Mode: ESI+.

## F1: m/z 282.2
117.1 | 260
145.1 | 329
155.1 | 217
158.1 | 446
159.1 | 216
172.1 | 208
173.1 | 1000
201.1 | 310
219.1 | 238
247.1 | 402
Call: Tentatively judaicin (eudesmane naphthofuran), CC1C(=O)OC2C1CCC1(C)C(=O)C=CC(C)(O)C21 (C15H20O4, [M+NH4]+). Likely class: Prenol lipids. Retention time: 2.5 min.
Structure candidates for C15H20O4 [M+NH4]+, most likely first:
- judaicin (eudesmane naphthofuran), CC1C(=O)OC2C1CCC1(C)C(=O)C=CC(C)(O)C21 (69%)
- other (31%)

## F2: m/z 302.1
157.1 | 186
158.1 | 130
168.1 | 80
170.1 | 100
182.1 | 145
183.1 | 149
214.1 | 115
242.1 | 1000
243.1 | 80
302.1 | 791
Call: Tentative composition C17H20NO4+. Retention time: 2.2 min.
Structure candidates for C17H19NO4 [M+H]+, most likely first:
- 2-(1,8-diethyl-4-oxo-9H-pyrano[3,4-b]indol-1-yl)acetic acid, CCc1cccc2c3c([nH]c12)C(CC)(CC(=O)O)OCC3=O (44%)
- other (56%)

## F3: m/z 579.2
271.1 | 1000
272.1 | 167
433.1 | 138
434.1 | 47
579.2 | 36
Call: Tentatively Isorhoifolin, CC1OC(OCC2OC(Oc3cc(O)c4c(=O)cc(-c5ccc(O)cc5)oc4c3)C(O)C(O)C2O)C(O)C(O)C1O or a related isomer (C27H30O14, [M+H]+). Retention time: 2.4 min.
Structure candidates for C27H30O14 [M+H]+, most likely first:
- Isorhoifolin, CC1OC(OCC2OC(Oc3cc(O)c4c(=O)cc(-c5ccc(O)cc5)oc4c3)C(O)C(O)C2O)C(O)C(O)C1O (68%)
- other (32%)

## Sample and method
MS platform: Maxis II HD Bruker q-TOF
Study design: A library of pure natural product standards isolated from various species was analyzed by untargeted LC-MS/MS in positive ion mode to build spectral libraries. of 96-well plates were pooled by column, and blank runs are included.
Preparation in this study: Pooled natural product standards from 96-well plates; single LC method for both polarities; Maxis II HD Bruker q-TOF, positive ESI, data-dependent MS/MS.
Run type: standard
Dataset: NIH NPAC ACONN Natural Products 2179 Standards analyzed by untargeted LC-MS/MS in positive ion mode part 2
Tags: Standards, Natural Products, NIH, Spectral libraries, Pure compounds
